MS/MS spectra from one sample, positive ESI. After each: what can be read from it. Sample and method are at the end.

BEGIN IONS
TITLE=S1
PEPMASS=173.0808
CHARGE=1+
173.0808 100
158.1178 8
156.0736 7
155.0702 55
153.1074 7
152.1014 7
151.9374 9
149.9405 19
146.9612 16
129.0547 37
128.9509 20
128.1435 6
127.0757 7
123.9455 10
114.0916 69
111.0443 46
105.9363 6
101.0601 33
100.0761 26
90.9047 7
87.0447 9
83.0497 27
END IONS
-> Tentative composition C8H13O4+. Estimated probability 0.81. It comes off at 49 s.
Peak formulas, by exact mass: 83.0497 = C5H7O+; 87.0447 = C4H7O2+; 101.0601 = C5H9O2+; 111.0443 = C6H7O2+; 127.0757 = C7H11O2+; 129.0547 = C6H9O3+

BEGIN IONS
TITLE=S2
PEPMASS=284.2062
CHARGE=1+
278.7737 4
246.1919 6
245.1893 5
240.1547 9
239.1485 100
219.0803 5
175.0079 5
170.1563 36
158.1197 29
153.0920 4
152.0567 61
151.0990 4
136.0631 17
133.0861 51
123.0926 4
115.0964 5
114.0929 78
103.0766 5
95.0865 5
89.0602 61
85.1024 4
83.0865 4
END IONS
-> Tentative composition C12H30NO6+. A better scan would help confirm this. Estimated probability 0.79. It comes off at 64 s.
Peak formulas, by exact mass: 85.1024 = C6H13+; 89.0602 = C4H9O2+; 95.0865 = C7H11+; 103.0766 = C5H11O2+; 133.0861 = C6H13O3+; 152.0567 = C4H10NO5+; 153.0920 = C9H13O2+; 239.1485 = C10H23O6+

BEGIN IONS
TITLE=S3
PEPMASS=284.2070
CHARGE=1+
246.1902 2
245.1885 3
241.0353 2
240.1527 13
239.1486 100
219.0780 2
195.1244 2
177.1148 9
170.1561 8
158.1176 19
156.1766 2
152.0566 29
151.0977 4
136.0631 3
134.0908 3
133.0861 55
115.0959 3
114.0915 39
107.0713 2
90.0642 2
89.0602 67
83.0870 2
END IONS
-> Tentative composition C12H30NO6+. Class: Organooxygen compounds. A better scan would help confirm this. Estimated probability 0.79. It comes off at 58 s.
Peak formulas, by exact mass: 89.0602 = C4H9O2+; 133.0861 = C6H13O3+; 152.0566 = C4H10NO5+; 239.1486 = C10H23O6+

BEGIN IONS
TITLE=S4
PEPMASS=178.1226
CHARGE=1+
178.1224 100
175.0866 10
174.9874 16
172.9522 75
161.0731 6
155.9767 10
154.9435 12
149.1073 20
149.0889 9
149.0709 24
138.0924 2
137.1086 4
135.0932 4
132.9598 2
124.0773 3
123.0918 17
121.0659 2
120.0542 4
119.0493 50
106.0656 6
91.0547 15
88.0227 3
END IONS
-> Ion formula C11H16NO+; adduct and structure open. Some main peaks are unassigned, so the spectrum may be mixed. It comes off at 62 s.

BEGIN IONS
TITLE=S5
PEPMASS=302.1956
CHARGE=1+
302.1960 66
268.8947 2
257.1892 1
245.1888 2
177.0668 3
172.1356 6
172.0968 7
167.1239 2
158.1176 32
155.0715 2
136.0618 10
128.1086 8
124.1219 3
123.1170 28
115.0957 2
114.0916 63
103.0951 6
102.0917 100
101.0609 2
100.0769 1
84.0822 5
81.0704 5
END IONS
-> Tentatively CC1(C)CC(OC(=O)CCC(=O)O)CC(C)(C)N1CCO (C15H27NO5, [M+H]+). A better scan would help confirm this. Estimated probability 0.53. It comes off at 50 s.
Peak formulas, by exact mass: 81.0704 = C6H9+; 84.0822 = C5H10N+; 102.0917 = C5H12NO+; 114.0916 = C6H12NO+; 123.1170 = C9H15+; 128.1086 = C7H14NO+; 136.0618 = C4H10NO4+; 158.1176 = C8H16NO2+; 172.0968 = C8H14NO3+; 302.1960 = C15H28NO5+ precursor
Candidates for C15H27NO5 [M+H]+, with the chance of each: CC1(C)CC(OC(=O)CCC(=O)O)CC(C)(C)N1CCO 0.53; CC1(C)CC(O)CC(C)(C)N1CCOC(=O)CCC(=O)O 0.04; CCON1C(C)(C)CC(OC(=O)CCC(=O)O)CC1(C)C 0.03; CC(O)N1C(C)(C)CC(OC(=O)CCC(=O)O)CC1(C)C 0.03; not listed 0.37

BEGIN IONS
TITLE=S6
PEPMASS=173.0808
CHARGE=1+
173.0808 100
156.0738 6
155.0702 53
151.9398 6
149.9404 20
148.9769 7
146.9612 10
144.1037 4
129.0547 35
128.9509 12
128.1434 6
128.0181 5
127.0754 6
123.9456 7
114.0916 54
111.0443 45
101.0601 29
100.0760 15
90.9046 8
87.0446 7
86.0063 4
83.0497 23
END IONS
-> Tentative composition C8H13O4+. Estimated probability 0.81. It comes off at 61 s.
Peak formulas, by exact mass: 83.0497 = C5H7O+; 87.0446 = C4H7O2+; 101.0601 = C5H9O2+; 111.0443 = C6H7O2+; 127.0754 = C7H11O2+; 129.0547 = C6H9O3+

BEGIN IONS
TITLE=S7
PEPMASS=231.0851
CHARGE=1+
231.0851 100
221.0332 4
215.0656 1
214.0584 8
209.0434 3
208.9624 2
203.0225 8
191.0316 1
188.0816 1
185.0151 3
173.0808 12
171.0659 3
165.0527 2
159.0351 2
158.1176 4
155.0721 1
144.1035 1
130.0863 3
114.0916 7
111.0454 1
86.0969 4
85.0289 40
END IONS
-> C9H12N4NaO2+; most likely C9H12N4O2 as [M+Na]+. No structure assigned. A better scan would help confirm this. Estimated probability 0.72. It comes off at 48 s.
Peak formulas, by exact mass: 85.0289 = C4H5O2+; 114.0916 = C6H12NO+; 214.0584 = C9H9N3NaO2+; 231.0851 = C9H12N4NaO2+ precursor

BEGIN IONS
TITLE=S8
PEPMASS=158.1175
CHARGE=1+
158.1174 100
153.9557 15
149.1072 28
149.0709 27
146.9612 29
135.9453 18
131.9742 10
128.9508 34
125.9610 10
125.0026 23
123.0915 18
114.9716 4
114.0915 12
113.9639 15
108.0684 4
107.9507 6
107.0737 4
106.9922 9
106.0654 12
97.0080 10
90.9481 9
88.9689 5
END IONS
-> Tentative composition C8H16NO2+. Another ion of the same compound would help confirm this. Some main peaks are unassigned, so the spectrum may be mixed. It comes off at 60 s.

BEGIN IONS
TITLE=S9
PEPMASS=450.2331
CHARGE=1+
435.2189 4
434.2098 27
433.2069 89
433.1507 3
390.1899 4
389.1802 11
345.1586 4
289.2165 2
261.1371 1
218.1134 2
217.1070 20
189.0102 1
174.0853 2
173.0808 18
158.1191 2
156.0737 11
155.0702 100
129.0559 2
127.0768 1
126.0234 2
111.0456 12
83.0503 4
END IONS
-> Likely 1,4,7,14,17,20-hexaoxacyclohexacosane-8,13,21,26-tetrone, O=C1CCCCC(=O)OCCOCCOC(=O)CCCCC(=O)OCCOCCO1 (C20H32O10, [M+NH4]+). Class: Carboxylic acids and derivatives. Estimated probability 0.74. It comes off at 65 s.
Peak formulas, by exact mass: 111.0456 = C6H7O2+; 217.1070 = C10H17O5+; 389.1802 = C18H29O9+; 433.2069 = C20H33O10+
Candidates for C20H32O10 [M+NH4]+, with the chance of each: 1,4,7,14,17,20-hexaoxacyclohexacosane-8,13,21,26-tetrone, O=C1CCCCC(=O)OCCOCCOC(=O)CCCCC(=O)OCCOCCO1 0.74; not listed 0.26

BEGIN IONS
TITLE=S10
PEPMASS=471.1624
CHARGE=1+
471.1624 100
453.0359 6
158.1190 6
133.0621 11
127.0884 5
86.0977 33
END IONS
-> Fragments with one fitting formula: 158.1190 C8H16NO2+, 86.0977 C5H12N+. Possible markers: 86.0977 (leucine or isoleucine immonium). Formula: undetermined. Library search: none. It comes off at 60 s.

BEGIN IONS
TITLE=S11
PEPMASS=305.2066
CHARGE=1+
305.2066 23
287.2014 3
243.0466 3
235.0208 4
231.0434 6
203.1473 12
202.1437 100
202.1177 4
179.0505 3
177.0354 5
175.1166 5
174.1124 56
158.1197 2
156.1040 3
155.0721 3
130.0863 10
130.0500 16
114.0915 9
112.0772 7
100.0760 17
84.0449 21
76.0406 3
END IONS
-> Ranked ion formulas (unconfirmed): C14H29N2O5+ (score 0.55, explains 67%). Top candidate: [M+H]+ of C14H28N2O5. Under C14H29N2O5+: assigned ions: 202.1437 C10H20NO3+, 174.1124 C8H16NO3+, 130.0863 C6H12NO2+, 130.0500 C5H8NO3+, 114.0915 C6H12NO+, 112.0772 C6H10NO+, 100.0760 C5H10NO+, 84.0449 C4H6NO+. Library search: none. It comes off at 57 s.

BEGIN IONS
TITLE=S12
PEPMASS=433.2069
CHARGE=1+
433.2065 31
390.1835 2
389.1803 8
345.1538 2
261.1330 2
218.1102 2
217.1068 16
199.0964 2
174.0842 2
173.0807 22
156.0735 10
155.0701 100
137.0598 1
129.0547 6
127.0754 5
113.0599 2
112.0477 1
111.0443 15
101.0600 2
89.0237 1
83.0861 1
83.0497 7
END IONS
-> Tentatively 1,4,7,14,17,20-hexaoxacyclohexacosane-8,13,21,26-tetrone, O=C1CCCCC(=O)OCCOCCOC(=O)CCCCC(=O)OCCOCCO1 (C20H32O10, [M+H]+). Estimated probability 0.67. It comes off at 63 s.
Peak formulas, by exact mass: 83.0497 = C5H7O+; 111.0443 = C6H7O2+; 127.0754 = C7H11O2+; 129.0547 = C6H9O3+; 217.1068 = C10H17O5+; 389.1803 = C18H29O9+; 433.2065 = C20H33O10+ precursor
Candidates for C20H32O10 [M+H]+, with the chance of each: 1,4,7,14,17,20-hexaoxacyclohexacosane-8,13,21,26-tetrone, O=C1CCCCC(=O)OCCOCCOC(=O)CCCCC(=O)OCCOCCO1 0.67; not listed 0.33

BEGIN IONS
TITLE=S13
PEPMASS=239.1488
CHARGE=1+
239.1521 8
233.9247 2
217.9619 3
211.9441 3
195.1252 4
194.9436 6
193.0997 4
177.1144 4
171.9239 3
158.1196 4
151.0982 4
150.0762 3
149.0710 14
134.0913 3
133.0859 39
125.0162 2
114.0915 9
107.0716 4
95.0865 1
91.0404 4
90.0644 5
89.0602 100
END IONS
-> Tentatively pentaethylene glycol, OCCOCCOCCOCCOCCO or a related isomer (C10H22O6, [M+H]+). A better scan would help confirm this. Estimated probability 0.59. It comes off at 61 s.
Peak formulas, by exact mass: 89.0602 = C4H9O2+; 107.0716 = C4H11O3+; 133.0859 = C6H13O3+; 239.1521 = C10H23O6+ precursor
Candidates for C10H22O6 [M+H]+, with the chance of each: pentaethylene glycol, OCCOCCOCCOCCOCCO 0.38; not listed 0.62

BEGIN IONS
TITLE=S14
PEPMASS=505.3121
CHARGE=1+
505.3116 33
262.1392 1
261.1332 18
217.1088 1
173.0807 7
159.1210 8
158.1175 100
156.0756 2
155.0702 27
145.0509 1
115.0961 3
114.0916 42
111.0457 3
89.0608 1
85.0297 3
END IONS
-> Tentative composition C24H45N2O9+. Estimated probability 0.50. It comes off at 52 s.
Peak formulas, by exact mass: 114.0916 = C6H12NO+; 158.1175 = C8H16NO2+; 261.1332 = C12H21O6+; 505.3116 = C24H45N2O9+ precursor

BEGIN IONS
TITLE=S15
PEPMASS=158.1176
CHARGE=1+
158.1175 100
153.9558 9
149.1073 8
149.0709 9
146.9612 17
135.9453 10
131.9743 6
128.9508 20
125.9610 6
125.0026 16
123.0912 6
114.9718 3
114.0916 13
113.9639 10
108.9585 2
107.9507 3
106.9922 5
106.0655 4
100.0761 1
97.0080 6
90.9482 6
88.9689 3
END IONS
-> Tentative composition C8H16NO2+. A better scan would help confirm this. It comes off at 53 s.

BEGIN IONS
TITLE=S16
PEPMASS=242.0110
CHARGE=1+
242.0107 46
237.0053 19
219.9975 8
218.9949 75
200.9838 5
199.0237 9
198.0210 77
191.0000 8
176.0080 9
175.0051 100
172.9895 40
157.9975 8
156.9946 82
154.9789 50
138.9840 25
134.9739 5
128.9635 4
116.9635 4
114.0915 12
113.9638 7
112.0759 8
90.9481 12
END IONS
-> Probably not a sample metabolite as such: iron adduct ion, FeC8H12NO4+. Estimated probability 0.91. It comes off at 50 s.

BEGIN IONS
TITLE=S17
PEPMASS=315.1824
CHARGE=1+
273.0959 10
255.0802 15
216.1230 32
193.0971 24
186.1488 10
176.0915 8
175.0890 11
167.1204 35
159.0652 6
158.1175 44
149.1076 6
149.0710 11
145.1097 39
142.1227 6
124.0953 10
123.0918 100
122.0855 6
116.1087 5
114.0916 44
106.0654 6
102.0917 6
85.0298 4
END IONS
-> Fragments with one fitting formula: 123.0918 C7H11N2+, 106.0654 C7H8N+. Formula: undetermined. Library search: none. It comes off at 55 s.

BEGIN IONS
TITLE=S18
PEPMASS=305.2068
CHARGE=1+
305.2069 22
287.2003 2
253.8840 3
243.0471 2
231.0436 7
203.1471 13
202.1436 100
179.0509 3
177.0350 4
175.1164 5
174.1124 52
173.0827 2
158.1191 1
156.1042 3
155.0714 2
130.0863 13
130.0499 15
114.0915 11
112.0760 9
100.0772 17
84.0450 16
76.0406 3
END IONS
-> Fragments with one fitting formula: 130.0499 C5H8NO3+, 100.0772 C5H10NO+, 84.0450 C4H6NO+. Possible markers: 84.0450 (glutamate or glutamine fragment). Ranked ion formulas (unconfirmed): C14H29N2O5+ (score 0.49, explains 70%). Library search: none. It comes off at 63 s.

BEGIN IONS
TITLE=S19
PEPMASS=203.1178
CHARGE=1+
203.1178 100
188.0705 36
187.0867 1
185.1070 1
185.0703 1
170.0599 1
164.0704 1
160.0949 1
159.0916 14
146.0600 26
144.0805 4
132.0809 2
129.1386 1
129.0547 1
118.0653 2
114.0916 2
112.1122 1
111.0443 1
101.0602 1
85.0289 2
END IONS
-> Ion formula C12H15N2O+; adduct and structure open. A better scan would help confirm this. Estimated probability 0.94. It comes off at 64 s.
Peak formulas, by exact mass: 114.0916 = C6H12NO+; 118.0653 = C8H8N+; 132.0809 = C9H10N+; 144.0805 = C10H10N+; 146.0600 = C9H8NO+; 159.0916 = C10H11N2+; 203.1178 = C12H15N2O+ precursor

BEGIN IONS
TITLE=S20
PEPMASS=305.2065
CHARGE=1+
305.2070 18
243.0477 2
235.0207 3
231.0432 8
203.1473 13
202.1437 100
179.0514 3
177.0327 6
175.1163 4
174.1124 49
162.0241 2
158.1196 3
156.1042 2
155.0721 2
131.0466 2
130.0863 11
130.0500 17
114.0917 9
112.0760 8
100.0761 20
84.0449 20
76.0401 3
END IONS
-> Ranked ion formulas (unconfirmed): C14H29N2O5+ (score 0.89, explains 67%). Top candidate: [M+H]+ of C14H28N2O5. Under C14H29N2O5+: fragments: 202.1437 C10H20NO3+, 174.1124 C8H16NO3+, 130.0863 C6H12NO2+, 130.0500 C5H8NO3+, 114.0917 C6H12NO+, 112.0760 C6H10NO+, 100.0761 C5H10NO+, 84.0449 C4H6NO+. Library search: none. It comes off at 51 s.

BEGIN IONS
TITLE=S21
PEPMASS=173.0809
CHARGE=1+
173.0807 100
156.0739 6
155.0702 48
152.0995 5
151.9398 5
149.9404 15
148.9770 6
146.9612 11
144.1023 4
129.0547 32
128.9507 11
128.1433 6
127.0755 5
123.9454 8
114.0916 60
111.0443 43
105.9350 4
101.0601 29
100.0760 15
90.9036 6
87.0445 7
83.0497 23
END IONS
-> Tentative composition C8H13O4+. Estimated probability 0.81. It comes off at 55 s.
Peak formulas, by exact mass: 83.0497 = C5H7O+; 87.0445 = C4H7O2+; 101.0601 = C5H9O2+; 111.0443 = C6H7O2+; 127.0755 = C7H11O2+; 129.0547 = C6H9O3+

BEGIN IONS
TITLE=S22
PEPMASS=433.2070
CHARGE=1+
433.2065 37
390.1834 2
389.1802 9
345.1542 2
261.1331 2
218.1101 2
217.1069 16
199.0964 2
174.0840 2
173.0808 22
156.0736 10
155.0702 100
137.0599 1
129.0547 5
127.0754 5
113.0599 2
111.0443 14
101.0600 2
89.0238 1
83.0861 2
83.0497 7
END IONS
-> Tentatively 1,4,7,14,17,20-hexaoxacyclohexacosane-8,13,21,26-tetrone, O=C1CCCCC(=O)OCCOCCOC(=O)CCCCC(=O)OCCOCCO1 (C20H32O10, [M+H]+). Class: Carboxylic acids and derivatives. Estimated probability 0.67. It comes off at 57 s.
Peak formulas, by exact mass: 83.0497 = C5H7O+; 111.0443 = C6H7O2+; 127.0754 = C7H11O2+; 129.0547 = C6H9O3+; 217.1069 = C10H17O5+; 389.1802 = C18H29O9+; 433.2065 = C20H33O10+ precursor
Candidates for C20H32O10 [M+H]+, with the chance of each: 1,4,7,14,17,20-hexaoxacyclohexacosane-8,13,21,26-tetrone, O=C1CCCCC(=O)OCCOCCOC(=O)CCCCC(=O)OCCOCCO1 0.67; not listed 0.33

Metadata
Source: Homo sapiens
Mass spectrometer: Q Exactive
Preparation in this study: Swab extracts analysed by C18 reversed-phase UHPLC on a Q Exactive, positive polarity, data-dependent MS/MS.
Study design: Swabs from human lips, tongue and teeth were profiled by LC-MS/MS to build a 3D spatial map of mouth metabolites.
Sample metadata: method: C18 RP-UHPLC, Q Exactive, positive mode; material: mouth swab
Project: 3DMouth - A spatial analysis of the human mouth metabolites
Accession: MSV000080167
